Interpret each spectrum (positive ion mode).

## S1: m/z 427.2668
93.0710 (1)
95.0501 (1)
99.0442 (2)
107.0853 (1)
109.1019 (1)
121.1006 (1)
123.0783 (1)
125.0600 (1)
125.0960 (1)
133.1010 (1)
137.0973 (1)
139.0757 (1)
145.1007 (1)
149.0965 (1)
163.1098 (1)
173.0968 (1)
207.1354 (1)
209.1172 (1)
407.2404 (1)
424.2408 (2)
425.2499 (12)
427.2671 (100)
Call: Fragments with one fitting formula: 149.0965 C10H13O+, 145.1007 C11H13+, 139.0757 C8H11O2+, 133.1010 C10H13+, 125.0960 C8H13O+, 125.0600 C7H9O2+, 121.1006 C9H13+, 107.0853 C8H11+, 99.0442 C5H7O2+. Candidate ion formulas, none certain: C21H40NaO7+ (score 0.12, explains 78%). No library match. It comes off at 5.1 min.

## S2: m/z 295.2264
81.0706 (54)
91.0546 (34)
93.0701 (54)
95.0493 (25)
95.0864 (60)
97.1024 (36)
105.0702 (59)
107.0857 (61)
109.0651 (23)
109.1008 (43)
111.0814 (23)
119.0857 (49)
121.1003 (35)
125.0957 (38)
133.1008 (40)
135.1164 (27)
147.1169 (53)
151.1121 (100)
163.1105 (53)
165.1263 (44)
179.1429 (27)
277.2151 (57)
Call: Ion C18H31O3+, likely [M+H]+ of C18H30O3; structure open. Confidence 0.72. It comes off at 5.3 min.
Fragment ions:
- m/z 277.2151 C18H29O2+
- m/z 179.1429 C12H19O+
- m/z 165.1263 C11H17O+
- m/z 163.1105 C11H15O+
- m/z 151.1121 C10H15O+
- m/z 147.1169 C11H15+
- m/z 135.1164 C10H15+
- m/z 133.1008 C10H13+
- m/z 125.0957 C8H13O+
- m/z 121.1003 C9H13+
- m/z 119.0857 C9H11+
- m/z 109.1008 C8H13+
- m/z 109.0651 C7H9O+
- m/z 107.0857 C8H11+
- m/z 105.0702 C8H9+
- m/z 95.0493 C6H7O+
- m/z 93.0701 C7H9+
- m/z 91.0546 C7H7+
- m/z 81.0706 C6H9+

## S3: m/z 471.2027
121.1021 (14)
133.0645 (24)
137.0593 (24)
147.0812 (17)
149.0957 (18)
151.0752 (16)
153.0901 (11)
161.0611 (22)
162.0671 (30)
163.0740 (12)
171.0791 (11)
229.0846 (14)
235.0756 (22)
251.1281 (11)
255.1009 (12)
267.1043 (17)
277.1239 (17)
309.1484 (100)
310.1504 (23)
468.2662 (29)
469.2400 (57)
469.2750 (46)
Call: Best ion formula, uncertain: C26H31O8+. A better scan would help confirm this. Confidence 0.71. It comes off at 5.0 min.
Fragment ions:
- m/z 309.1484 C20H21O3+
- m/z 255.1009 C16H15O3+
- m/z 251.1281 C14H19O4+
- m/z 235.0756 C16H11O2+
- m/z 229.0846 C14H13O3+
- m/z 162.0671 C10H10O2+•
- m/z 153.0901 C9H13O2+
- m/z 151.0752 C9H11O2+
- m/z 149.0957 C10H13O+
- m/z 137.0593 C8H9O2+
- m/z 133.0645 C9H9O+

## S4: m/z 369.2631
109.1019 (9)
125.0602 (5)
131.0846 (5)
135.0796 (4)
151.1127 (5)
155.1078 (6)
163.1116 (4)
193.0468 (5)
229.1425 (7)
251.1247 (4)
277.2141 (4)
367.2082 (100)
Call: Best ion formula, uncertain: C21H37O5+. A better scan would help confirm this. Some main peaks are unassigned, so the spectrum may be mixed. It comes off at 5.1 min.

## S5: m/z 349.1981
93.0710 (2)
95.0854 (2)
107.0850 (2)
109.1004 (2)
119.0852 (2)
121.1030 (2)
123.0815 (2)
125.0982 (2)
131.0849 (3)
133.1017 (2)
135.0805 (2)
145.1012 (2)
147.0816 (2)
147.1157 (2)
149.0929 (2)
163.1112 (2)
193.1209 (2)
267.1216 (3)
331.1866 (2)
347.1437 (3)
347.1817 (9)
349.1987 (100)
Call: Best ion formula, uncertain: C18H30NaO5+. It comes off at 5.1 min.

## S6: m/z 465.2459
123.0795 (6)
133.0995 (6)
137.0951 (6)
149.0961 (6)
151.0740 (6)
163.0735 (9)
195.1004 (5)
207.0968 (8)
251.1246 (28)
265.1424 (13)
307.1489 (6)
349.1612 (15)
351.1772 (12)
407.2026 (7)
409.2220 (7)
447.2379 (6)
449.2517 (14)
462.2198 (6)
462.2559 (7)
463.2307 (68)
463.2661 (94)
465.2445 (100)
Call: Fragments with one fitting formula: 149.0961 C10H13O+. No formula scored well. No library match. It comes off at 5.0 min.

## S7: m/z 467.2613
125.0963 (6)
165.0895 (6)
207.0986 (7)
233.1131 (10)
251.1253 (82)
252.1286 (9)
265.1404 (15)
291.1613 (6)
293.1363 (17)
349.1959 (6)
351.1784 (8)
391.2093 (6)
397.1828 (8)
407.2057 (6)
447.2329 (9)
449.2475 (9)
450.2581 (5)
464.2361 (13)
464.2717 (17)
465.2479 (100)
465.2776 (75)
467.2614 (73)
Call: Best ion formula, uncertain: C23H40NaO8+. The call may need more than this one scan. It comes off at 5.1 min.

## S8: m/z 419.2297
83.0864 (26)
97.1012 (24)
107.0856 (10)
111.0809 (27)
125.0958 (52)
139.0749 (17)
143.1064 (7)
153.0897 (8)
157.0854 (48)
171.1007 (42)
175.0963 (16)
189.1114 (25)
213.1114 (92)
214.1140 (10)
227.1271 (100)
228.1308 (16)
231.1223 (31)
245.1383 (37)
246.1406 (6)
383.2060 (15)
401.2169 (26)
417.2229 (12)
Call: Best ion formula, uncertain: C20H35O9+. It comes off at 5.2 min.
Fragment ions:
- m/z 401.2169 C20H33O8+
- m/z 383.2060 C20H31O7+
- m/z 245.1383 C12H21O5+
- m/z 231.1223 C11H19O5+
- m/z 227.1271 C12H19O4+
- m/z 213.1114 C11H17O4+
- m/z 189.1114 C9H17O4+
- m/z 175.0963 C8H15O4+
- m/z 171.1007 C9H15O3+
- m/z 157.0854 C8H13O3+
- m/z 143.1064 C8H15O2+
- m/z 139.0749 C8H11O2+
- m/z 125.0958 C8H13O+
- m/z 111.0809 C7H11O+
- m/z 107.0856 C8H11+
- m/z 97.1012 C7H13+

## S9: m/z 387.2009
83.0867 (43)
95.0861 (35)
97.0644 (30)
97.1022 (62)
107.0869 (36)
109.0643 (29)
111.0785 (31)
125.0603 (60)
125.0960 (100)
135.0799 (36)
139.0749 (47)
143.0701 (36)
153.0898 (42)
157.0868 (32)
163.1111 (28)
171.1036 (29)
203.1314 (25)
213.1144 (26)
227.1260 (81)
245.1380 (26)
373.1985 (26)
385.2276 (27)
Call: Fragments with one fitting formula: 143.0701 C7H11O3+, 125.0960 C8H13O+, 95.0861 C7H11+. No formula scored well. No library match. It comes off at 5.0 min.

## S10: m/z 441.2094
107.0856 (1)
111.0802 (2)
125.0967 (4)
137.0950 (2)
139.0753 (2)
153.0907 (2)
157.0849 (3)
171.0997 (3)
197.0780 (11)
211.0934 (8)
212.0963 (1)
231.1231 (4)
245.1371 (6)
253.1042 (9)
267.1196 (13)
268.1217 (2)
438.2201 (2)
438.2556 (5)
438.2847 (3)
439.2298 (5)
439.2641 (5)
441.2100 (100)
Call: Best ion formula, uncertain: C20H34NaO9+. It comes off at 5.1 min.
Fragment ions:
- m/z 441.2100 C20H34NaO9+ precursor
- m/z 267.1196 C12H20NaO5+
- m/z 253.1042 C11H18NaO5+
- m/z 245.1371 C12H21O5+
- m/z 231.1231 C11H19O5+
- m/z 211.0934 C9H16NaO4+
- m/z 197.0780 C8H14NaO4+
- m/z 171.0997 C7H16NaO3+
- m/z 157.0849 C8H13O3+
- m/z 153.0907 C9H13O2+
- m/z 139.0753 C8H11O2+
- m/z 137.0950 C9H13O+
- m/z 125.0967 C8H13O+
- m/z 111.0802 C7H11O+
- m/z 107.0856 C8H11+

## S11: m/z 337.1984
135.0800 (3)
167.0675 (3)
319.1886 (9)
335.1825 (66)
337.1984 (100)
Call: Best ion formula, uncertain: C17H30NaO5+. A better scan would help confirm this. It comes off at 5.0 min.

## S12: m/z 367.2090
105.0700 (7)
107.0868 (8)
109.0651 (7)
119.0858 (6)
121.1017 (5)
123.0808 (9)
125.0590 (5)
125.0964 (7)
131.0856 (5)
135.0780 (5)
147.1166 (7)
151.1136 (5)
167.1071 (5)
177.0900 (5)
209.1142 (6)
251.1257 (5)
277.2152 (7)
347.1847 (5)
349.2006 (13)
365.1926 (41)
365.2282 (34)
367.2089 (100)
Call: Best ion formula, uncertain: C18H32NaO6+. It comes off at 5.0 min.

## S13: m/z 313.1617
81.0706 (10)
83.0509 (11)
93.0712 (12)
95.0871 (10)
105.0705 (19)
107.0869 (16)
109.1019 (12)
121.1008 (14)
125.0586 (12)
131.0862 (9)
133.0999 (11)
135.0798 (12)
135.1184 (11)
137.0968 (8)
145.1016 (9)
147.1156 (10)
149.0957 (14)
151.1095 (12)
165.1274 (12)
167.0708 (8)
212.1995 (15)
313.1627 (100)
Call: Best ion formula, uncertain: C14H26NaO6+. The call may need more than this one scan. Confidence 0.52. It comes off at 5.1 min.
Fragment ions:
- m/z 313.1627 C14H26NaO6+ precursor
- m/z 167.0708 C9H11O3+
- m/z 165.1274 C11H17O+
- m/z 151.1095 C8H16NaO+
- m/z 149.0957 C10H13O+
- m/z 147.1156 C11H15+
- m/z 145.1016 C11H13+
- m/z 137.0968 C9H13O+
- m/z 135.0798 C9H11O+
- m/z 131.0862 C10H11+
- m/z 125.0586 C7H9O2+
- m/z 121.1008 C9H13+
- m/z 109.1019 C8H13+
- m/z 105.0705 C8H9+
- m/z 81.0706 C6H9+

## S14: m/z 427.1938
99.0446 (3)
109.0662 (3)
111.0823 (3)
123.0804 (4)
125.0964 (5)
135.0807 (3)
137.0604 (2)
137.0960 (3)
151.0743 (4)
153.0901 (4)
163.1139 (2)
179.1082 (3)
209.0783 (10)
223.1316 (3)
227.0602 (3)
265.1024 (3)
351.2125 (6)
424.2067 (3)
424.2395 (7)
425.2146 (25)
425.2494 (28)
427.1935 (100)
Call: Fragments with one fitting formula: 137.0960 C9H13O+, 135.0807 C9H11O+, 125.0964 C8H13O+, 123.0804 C8H11O+, 99.0446 C5H7O2+. No formula scored well. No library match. It comes off at 4.9 min.

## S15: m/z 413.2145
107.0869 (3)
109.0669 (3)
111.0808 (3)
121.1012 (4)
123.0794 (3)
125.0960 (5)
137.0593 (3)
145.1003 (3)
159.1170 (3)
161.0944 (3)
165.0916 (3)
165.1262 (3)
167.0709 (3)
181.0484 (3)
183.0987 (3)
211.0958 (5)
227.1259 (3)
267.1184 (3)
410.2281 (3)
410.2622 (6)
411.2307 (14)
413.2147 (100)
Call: Fragments with one fitting formula: 159.1170 C12H15+, 145.1003 C11H13+, 125.0960 C8H13O+, 121.1012 C9H13+, 111.0808 C7H11O+. No formula scored well. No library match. It comes off at 5.0 min.

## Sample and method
Organism or sample type: Homo sapiens
MS platform: maXis
Study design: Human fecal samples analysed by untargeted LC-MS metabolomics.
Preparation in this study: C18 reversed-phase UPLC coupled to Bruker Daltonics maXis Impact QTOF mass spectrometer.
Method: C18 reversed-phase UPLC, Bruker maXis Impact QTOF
Material: feces
Project: ONR - Human- QTOF
Keywords: human, fecal
